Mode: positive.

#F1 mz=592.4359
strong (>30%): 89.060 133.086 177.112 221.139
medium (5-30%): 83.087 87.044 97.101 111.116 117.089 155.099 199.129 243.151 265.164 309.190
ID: Low-mass fragments fit 97.101 C7H13+, 89.060 C4H9O2+, 87.044 C4H7O2+. RT 11.1 min.

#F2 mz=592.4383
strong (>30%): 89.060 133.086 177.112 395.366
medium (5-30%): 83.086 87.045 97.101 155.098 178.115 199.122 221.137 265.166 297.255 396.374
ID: Low-mass fragments fit 133.086 C6H13O3+, 97.101 C7H13+, 89.060 C4H9O2+, 87.045 C4H7O2+, 83.086 C6H11+. RT 11.1 min.

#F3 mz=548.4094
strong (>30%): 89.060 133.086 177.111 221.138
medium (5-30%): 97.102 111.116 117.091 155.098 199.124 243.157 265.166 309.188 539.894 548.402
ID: Low-mass fragments fit 133.086 C6H13O3+, 111.116 C8H15+, 89.060 C4H9O2+. Ranked ion formulas (unconfirmed): C29H59NO6P+, score 0.28. RT 11.2 min.

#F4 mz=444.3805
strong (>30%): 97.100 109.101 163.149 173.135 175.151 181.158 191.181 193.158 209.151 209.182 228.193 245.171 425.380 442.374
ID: Low-mass fragments fit 109.101 C8H13+, 97.100 C7H13+. RT 10.3 min.

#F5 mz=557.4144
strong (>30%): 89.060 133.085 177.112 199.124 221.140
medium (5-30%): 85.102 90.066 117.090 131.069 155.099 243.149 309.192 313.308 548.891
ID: Low-mass fragments fit 89.060 C4H9O2+. RT 10.7 min.

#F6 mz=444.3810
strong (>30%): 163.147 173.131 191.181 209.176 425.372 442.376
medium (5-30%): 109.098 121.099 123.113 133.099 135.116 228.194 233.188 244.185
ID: Tentative composition C29H50NO2+. This scan alone may not settle the call. RT 10.3 min.

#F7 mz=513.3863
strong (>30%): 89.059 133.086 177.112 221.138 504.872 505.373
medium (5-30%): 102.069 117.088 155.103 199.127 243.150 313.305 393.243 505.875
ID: Low-mass fragments fit 89.059 C4H9O2+. RT 10.8 min.

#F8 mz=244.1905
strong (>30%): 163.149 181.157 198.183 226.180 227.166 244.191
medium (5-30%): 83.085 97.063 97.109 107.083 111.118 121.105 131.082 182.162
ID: Mass differences fit H2O to 226.180, CH2O2 to 198.183. Ion formula C13H26NO3+; adduct and structure open. RT 10.3 min.

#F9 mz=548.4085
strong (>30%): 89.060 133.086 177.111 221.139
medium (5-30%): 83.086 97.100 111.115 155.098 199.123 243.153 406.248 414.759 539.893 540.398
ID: Low-mass fragments fit 97.100 C7H13+, 89.060 C4H9O2+, 83.086 C6H11+. RT 11.2 min.

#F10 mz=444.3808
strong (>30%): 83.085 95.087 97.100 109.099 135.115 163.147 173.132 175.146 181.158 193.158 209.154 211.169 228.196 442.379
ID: Low-mass fragments fit 173.132 C13H17+, 97.100 C7H13+, 83.085 C6H11+. RT 10.3 min.

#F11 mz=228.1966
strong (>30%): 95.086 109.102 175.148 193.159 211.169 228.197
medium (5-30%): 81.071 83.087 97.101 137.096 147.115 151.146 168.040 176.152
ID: Mass differences fit NH3 to 211.169, H2O + NH3 to 193.159. Ion C13H26NO2+, likely [M+NH4]+ of C13H22O2; structure open. This scan alone may not settle the call. Estimated probability 0.78. RT 10.3 min.

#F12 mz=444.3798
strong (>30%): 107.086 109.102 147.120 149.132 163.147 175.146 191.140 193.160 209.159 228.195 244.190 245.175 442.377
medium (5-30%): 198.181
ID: Low-mass fragments fit 109.102 C8H13+, 107.086 C8H11+. RT 10.2 min.

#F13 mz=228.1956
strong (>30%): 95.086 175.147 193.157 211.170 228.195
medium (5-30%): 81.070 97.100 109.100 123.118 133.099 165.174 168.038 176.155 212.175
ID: Mass differences fit H2O + NH3 to 193.157. Ion formula C13H26NO2+; adduct and structure open. This scan alone may not settle the call. RT 10.3 min.

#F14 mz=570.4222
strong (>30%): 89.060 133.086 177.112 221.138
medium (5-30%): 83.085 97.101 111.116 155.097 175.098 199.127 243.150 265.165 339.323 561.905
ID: Ion C28H60NO10+, likely [M+NH4]+ of C28H56O10; structure open. Estimated probability 0.75. RT 11.1 min.

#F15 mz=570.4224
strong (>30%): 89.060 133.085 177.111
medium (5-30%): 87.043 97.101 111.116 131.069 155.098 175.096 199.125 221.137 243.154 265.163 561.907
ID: Ion C28H60NO10+, likely [M+NH4]+ of C28H56O10; structure open. Estimated probability 0.75. RT 11.2 min.

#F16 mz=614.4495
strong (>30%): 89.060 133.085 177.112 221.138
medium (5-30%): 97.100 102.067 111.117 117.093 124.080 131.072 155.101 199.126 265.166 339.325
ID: Tentative composition C30H64NO11+. Estimated probability 0.51. RT 11.1 min.

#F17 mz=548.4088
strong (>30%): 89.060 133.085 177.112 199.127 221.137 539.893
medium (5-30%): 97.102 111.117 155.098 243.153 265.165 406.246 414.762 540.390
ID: Low-mass fragments fit 111.117 C8H15+, 89.060 C4H9O2+. Ranked ion formulas (unconfirmed): C29H59NO6P+, score 0.35. RT 11.2 min.

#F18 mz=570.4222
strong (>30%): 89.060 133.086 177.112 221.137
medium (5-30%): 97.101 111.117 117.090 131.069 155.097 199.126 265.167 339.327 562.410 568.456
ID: Ion C28H60NO10+, likely [M+NH4]+ of C28H56O10; structure open. Estimated probability 0.75. RT 11.1 min.

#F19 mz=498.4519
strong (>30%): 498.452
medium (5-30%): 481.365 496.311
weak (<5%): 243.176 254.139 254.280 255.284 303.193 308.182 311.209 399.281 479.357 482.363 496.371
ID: Not annotated. RT 10.5 min.

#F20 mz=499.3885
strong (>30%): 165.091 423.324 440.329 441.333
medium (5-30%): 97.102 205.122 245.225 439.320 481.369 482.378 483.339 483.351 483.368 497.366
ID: Tentative composition C31H51N2O3+. This ion alone may not settle the call. Estimated probability 0.78. RT 11.0 min.

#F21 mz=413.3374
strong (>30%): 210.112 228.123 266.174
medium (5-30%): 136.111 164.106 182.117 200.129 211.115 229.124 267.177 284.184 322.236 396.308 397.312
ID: Assigned ions: 396.308 C23H42NO4+, 284.184 C15H26NO4+, 228.123 C11H18NO4+, 210.112 C11H16NO3+. Ion C23H45N2O4+, likely [M+NH4]+ of C23H41NO4; structure open. Estimated probability 0.81. RT 9.9 min.

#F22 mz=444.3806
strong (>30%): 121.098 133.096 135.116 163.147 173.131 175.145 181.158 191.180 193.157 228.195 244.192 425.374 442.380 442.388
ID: Low-mass fragments fit 133.096 C5H13N2O2+. RT 10.3 min.

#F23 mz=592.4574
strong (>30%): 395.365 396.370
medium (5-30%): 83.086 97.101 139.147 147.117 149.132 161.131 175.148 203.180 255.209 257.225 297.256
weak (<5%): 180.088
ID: Tentatively Stigmasterol glucoside, CCC(C=CC(C)C1CCC2C3CC=C4CC(OC5OC(CO)C(O)C(O)C5O)CCC4(C)C3CCC12C)C(C)C or a related isomer (C35H58O6, [M+NH4]+). Estimated probability 0.57. RT 11.0 min.
Possible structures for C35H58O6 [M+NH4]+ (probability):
- Stigmasterol glucoside, CCC(C=CC(C)C1CCC2C3CC=C4CC(OC5OC(CO)C(O)C(O)C5O)CCC4(C)C3CCC12C)C(C)C 0.57
- not listed 0.43

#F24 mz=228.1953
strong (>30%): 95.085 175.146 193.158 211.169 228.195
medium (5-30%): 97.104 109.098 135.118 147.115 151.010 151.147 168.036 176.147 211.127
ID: Mass differences fit NH3 to 211.169, H2O + NH3 to 193.158. Ion formula C13H26NO2+; adduct and structure open. This scan alone may not settle the call. RT 10.2 min.

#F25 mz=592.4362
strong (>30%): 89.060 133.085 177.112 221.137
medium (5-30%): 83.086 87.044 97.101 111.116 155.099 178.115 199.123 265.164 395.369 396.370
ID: Low-mass fragments fit 111.116 C8H15+, 97.101 C7H13+, 89.060 C4H9O2+, 87.044 C4H7O2+, 83.086 C6H11+. RT 11.1 min.

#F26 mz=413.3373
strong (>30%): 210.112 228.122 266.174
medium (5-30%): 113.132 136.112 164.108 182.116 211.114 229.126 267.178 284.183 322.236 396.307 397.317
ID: Ion C23H45N2O4+, likely [M+NH4]+ of C23H41NO4; structure open. Estimated probability 0.81. RT 9.9 min.

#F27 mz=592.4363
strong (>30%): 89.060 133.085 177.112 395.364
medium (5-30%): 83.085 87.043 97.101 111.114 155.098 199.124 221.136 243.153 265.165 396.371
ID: Low-mass fragments fit 97.101 C7H13+, 89.060 C4H9O2+, 87.043 C4H7O2+, 83.085 C6H11+. RT 11.1 min.

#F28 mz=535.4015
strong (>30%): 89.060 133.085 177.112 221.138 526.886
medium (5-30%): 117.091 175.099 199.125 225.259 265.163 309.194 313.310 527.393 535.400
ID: Low-mass fragments fit 89.060 C4H9O2+. RT 10.8 min.

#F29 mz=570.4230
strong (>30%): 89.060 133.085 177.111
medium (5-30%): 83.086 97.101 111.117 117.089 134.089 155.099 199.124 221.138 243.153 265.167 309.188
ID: Ion C28H60NO10+, likely [M+NH4]+ of C28H56O10; structure open. Estimated probability 0.76. RT 11.2 min.

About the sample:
Source given for the study: eudicotyledons
MS platform: Maxis II q-TOF
Preparation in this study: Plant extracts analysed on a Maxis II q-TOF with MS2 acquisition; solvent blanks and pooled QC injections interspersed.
Study: Various plant parts
Accession: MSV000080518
